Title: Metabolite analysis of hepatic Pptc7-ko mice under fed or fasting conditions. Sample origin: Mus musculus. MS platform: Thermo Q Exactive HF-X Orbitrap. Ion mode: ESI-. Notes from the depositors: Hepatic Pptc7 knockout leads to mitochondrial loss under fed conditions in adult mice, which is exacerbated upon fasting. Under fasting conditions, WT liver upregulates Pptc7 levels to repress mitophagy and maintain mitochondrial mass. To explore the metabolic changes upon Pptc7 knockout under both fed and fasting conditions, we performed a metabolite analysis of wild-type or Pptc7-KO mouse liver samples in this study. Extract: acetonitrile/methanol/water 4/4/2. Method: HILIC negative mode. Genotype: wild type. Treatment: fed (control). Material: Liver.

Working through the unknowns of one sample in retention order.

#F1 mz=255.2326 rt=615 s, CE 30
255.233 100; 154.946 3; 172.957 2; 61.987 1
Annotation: The ion is C16H31O2-.

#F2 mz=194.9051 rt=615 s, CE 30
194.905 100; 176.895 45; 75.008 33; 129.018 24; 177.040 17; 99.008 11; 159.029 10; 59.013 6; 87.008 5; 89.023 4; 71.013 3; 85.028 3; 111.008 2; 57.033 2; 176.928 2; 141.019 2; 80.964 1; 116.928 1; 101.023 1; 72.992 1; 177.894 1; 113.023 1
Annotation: Losses from the precursor: H2O to 176.895. No confident formula. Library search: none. The spectrum may be mixed.

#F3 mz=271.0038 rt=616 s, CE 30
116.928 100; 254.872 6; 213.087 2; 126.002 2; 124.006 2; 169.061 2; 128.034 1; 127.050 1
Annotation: Reads as inorganic or metal-containing ion. Confidence 0.80.
